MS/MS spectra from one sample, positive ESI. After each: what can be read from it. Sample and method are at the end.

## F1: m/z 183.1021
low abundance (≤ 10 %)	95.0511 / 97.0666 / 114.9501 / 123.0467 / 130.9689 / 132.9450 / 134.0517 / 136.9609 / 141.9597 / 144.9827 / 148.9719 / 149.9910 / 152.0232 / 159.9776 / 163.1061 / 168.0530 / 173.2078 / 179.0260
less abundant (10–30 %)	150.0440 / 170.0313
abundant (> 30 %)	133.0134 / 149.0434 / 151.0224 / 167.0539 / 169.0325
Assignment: Tentative composition C10H15O3+. The call may need more than this one scan. Some main peaks are unassigned, so the spectrum may be mixed. RT = 8.9 min

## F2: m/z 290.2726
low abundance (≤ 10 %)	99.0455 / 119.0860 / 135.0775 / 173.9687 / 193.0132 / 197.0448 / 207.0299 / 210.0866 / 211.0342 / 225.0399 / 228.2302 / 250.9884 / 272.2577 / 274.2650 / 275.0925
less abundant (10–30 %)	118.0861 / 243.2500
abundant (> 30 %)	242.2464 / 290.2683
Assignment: Ranked ion formulas (unconfirmed): C16H36NO3+ (42% of fragment height). RT = 9.4 min

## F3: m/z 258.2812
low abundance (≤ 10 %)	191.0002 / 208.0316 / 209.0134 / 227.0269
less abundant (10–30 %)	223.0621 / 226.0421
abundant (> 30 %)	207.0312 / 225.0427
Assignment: Reads as siloxane background ion. RT = 9.7 min

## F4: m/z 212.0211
low abundance (≤ 10 %)	109.0131 / 124.0203 [C6H6NS+] / 136.0213 [C7H6NS+ from *c1nc2ccccc2s1] / 168.9950 / 212.0210 [C9H10NOS2+ (precursor)]
less abundant (10–30 %)	135.0135 / 165.9774 [C7H4NS2+] / 169.9896 / 194.0065
abundant (> 30 %)	167.9927 [C7H6NS2+]
Assignment: Likely 2-(1,3-benzothiazol-2-ylsulfanyl)ethanol, OCCSc1nc2ccccc2s1 (C9H9NOS2, [M+H]+). RT = 9.9 min.
Chance of each structure for C9H9NOS2 [M+H]+: 0.71 2-(1,3-benzothiazol-2-ylsulfanyl)ethanol, OCCSc1nc2ccccc2s1; 0.03 1-(1,3-benzothiazol-2-ylsulfanyl)ethanol, CC(O)Sc1nc2ccccc2s1; 0.03 2-(2,1-benzothiazol-3-ylsulfanyl)ethanol, OCCSc1snc2ccccc12; 0.23 other

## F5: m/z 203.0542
low abundance (≤ 10 %)	97.0105 [C5H5S+] / 109.0097 [C6H5S+] / 126.0076 / 184.0347 / 188.0427
less abundant (10–30 %)	125.0037 [C6H5OS+] / 187.0536 / 203.0514 [C12H11OS+ (precursor)]
abundant (> 30 %)	185.0409 [C12H9S+] / 186.0487
Assignment: [M+H]+ of C12H10OS; best candidate, uncertain: Diphenylsulfoxide, [O-][S+](c1ccccc1)c1ccccc1. RT = 9.9 min.
Chance of each structure for C12H10OS [M+H]+: 0.67 Diphenylsulfoxide, [O-][S+](c1ccccc1)c1ccccc1; 0.33 other

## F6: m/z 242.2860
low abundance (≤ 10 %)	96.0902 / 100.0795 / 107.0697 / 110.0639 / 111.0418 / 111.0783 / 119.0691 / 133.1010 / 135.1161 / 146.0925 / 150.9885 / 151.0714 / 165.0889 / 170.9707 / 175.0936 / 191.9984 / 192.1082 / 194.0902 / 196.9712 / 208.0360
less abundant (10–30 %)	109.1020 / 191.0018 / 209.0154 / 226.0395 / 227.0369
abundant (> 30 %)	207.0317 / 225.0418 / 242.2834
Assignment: Not annotated. RT = 10.1 min

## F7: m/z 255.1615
low abundance (≤ 10 %)	179.1105 / 229.0335
less abundant (10–30 %)	95.0867 [C7H11+] / 107.0847 [C8H11+] / 110.1032 / 119.0857 [C9H11+] / 121.0634 [C8H9O+] / 123.1156 [C9H15+] / 133.0972 / 135.1132 / 145.1045 / 152.1473 / 153.0909 [C9H13O2+] / 168.1526 / 173.1292 / 177.1277 [C12H17O+] / 191.1379 / 207.0302 / 225.0394
abundant (> 30 %)	109.1003 [C8H13+] / 111.0782 / 135.0797 [C9H11O+] / 137.0941 / 139.0757 [C8H11O2+] / 149.1323 [C11H17+] / 151.1467 [C11H19+] / 167.1424 [C11H19O+] / 195.1370 [C12H19O2+]
Assignment: C14H23O4+; most likely C14H22O4 as [M+H]+. No structure assigned. RT = 10.3 min

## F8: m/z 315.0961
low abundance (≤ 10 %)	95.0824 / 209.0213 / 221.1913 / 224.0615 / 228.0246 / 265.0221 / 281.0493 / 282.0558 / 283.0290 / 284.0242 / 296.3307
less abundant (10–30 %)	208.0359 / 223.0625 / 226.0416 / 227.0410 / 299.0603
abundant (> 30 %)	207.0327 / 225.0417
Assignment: Reads as siloxane background ion. RT = 10.4 min

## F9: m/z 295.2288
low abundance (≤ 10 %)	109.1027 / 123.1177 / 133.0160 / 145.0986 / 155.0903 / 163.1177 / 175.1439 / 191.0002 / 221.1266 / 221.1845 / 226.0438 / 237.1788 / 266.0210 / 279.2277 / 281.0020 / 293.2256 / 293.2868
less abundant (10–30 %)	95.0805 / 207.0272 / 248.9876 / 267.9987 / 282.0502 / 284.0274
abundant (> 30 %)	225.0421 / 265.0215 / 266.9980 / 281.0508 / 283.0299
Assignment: Small ions: 123.1177 C9H15+, 109.1027 C8H13+. RT = 10.5 min

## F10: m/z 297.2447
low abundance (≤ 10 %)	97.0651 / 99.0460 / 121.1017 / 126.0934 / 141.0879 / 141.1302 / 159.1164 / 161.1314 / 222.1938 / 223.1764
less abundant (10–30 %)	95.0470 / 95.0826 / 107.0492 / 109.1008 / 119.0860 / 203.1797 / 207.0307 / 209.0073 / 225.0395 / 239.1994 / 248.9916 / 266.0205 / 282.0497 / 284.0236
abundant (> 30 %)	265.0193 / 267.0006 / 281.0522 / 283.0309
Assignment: Small ions: 121.1017 C9H13+, 99.0460 C5H7O2+. RT = 10.8 min

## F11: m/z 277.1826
low abundance (≤ 10 %)	107.0824 / 119.0518 / 147.0092 / 148.0462 / 204.1131 / 221.1139 / 275.2827
less abundant (10–30 %)	165.0553 [C9H9O3+] / 203.1068 [C13H15O2+]
abundant (> 30 %)	147.0442 [C9H7O2+]
Assignment: Tentative composition C17H25O3+. RT = 11.0 min

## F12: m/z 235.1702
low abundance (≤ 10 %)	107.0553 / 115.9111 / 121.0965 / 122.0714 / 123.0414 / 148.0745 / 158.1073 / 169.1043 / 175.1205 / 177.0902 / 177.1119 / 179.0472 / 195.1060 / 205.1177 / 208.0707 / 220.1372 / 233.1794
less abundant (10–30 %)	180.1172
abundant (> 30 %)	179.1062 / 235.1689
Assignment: Mass differences fit C4H8 to 179.1062. Ranked ion formulas (unconfirmed): C15H23O2+ (31% of fragment height). RT = 11.2 min

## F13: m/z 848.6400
less abundant (10–30 %)	99.0817 [C6H11O+] / 124.0783 / 218.1154 / 233.0904 / 233.1724 [C12H25O4+] / 262.1862 / 282.0468 [C8H12NO10+] / 291.2142 / 331.1106 / 337.2274 / 356.0725 / 359.0325 / 371.1012 / 407.3094 / 422.2346 / 449.1405 / 491.2681 [C20H43O13+] / 547.1278 / 576.3389 / 834.4192
abundant (> 30 %)	117.0922 [C6H13O2+] / 146.0949 / 175.1279 / 193.1219 [C12H17O2+] / 355.0687 / 421.2396 / 831.6176 / 848.6356 [C42H90NO15+ (precursor)]
Assignment: Tentative composition C42H90NO15+. This scan alone may not settle the call. RT = 11.2 min

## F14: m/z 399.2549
low abundance (≤ 10 %)	95.0417 / 98.9416 / 123.1179 [C9H15+] / 125.0753 / 133.0636 [C9H9O+] / 133.0944 / 135.0781 / 147.0768 / 151.0177 / 173.0975 [C12H13O+] / 194.0214 / 194.1354 / 200.0739 / 265.1552 [C12H26O4P+] / 267.1520 / 287.0904 / 330.2274 / 366.1895
less abundant (10–30 %)	101.0960 [C6H13O+] / 143.0096 [C2H8O5P+] / 233.1876 [C16H25O+] / 291.1650 / 299.1680 / 397.2564
abundant (> 30 %)	98.9843 [H4O4P+] / 124.9993 [C2H6O4P+] / 199.0712 [C6H16O5P+] / 296.2968
Assignment: [M+H]+ of C18H39O7P; best candidate, uncertain: Tri(butoxyethyl)phosphate, CCCCOCCOP(=O)(OCCOCCCC)OCCOCCCC. RT = 11.2 min.
Chance of each structure for C18H39O7P [M+H]+: 0.64 Tri(butoxyethyl)phosphate, CCCCOCCOP(=O)(OCCOCCCC)OCCOCCCC; 0.06 tris[1-(2-methylpropoxy)ethyl] phosphate, CC(C)COC(C)OP(=O)(OC(C)OCC(C)C)OC(C)OCC(C)C; 0.30 other

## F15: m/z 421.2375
low abundance (≤ 10 %)	164.9916 [C2H7NaO5P+]
less abundant (10–30 %)	203.0459 / 322.1483
abundant (> 30 %)	146.9804 [C2H5NaO4P+] / 221.0543 [C6H15NaO5P+] / 321.1430 [C12H27NaO6P+] / 421.2328 [C18H39NaO7P+ (precursor)]
Assignment: [M+Na]+ of C18H39O7P; best candidate, uncertain: Tri(butoxyethyl)phosphate, CCCCOCCOP(=O)(OCCOCCCC)OCCOCCCC. This scan alone may not settle the call. RT = 11.2 min.
Chance of each structure for C18H39O7P [M+Na]+: 0.55 Tri(butoxyethyl)phosphate, CCCCOCCOP(=O)(OCCOCCCC)OCCOCCCC; 0.45 other

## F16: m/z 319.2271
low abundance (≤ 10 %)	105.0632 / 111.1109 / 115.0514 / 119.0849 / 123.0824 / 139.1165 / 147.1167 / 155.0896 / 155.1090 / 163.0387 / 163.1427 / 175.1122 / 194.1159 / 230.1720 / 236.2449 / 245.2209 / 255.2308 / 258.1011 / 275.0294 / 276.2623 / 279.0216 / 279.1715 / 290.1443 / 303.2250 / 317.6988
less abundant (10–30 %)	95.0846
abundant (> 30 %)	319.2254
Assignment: Tentative composition C20H31O3+. RT = 11.3 min

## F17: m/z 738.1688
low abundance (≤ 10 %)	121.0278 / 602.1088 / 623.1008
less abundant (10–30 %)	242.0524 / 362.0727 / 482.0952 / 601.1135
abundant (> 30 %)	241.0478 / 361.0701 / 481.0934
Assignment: Ranked ion formulas (unconfirmed): C35H32NO17+ (96% of fragment height). RT = 11.3 min

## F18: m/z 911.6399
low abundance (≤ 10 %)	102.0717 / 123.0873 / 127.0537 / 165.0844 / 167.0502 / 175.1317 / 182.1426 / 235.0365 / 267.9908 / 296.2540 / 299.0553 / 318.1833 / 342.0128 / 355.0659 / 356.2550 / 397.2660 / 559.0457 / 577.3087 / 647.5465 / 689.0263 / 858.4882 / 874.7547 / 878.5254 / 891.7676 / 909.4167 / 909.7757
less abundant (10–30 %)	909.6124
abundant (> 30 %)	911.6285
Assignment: Tentative composition C45H92NaO16+. This ion alone may not settle the call. RT = 11.4 min

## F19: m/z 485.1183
low abundance (≤ 10 %)	109.1022 [C8H13+] / 111.1171 [C8H15+] / 193.0169 / 211.0200 / 224.0593 / 228.0474 / 287.0203 / 287.9986 / 359.0594
less abundant (10–30 %)	207.0329 / 208.0321 / 209.0266 / 223.0614 / 226.0420 / 229.0257 / 268.9993 / 281.0451 / 282.0501 / 284.0456 / 285.0312 / 299.0622 / 300.0582 / 302.0583 / 357.0683
abundant (> 30 %)	225.0421 / 227.0399 / 283.0495 / 301.0568
Assignment: Tentative composition C23H21F3N2NaO3S+. This ion alone may not settle the call. RT = 11.7 min

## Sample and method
Mass spectrometer: maXis
This injection: material: viscosin; run type: standard
Data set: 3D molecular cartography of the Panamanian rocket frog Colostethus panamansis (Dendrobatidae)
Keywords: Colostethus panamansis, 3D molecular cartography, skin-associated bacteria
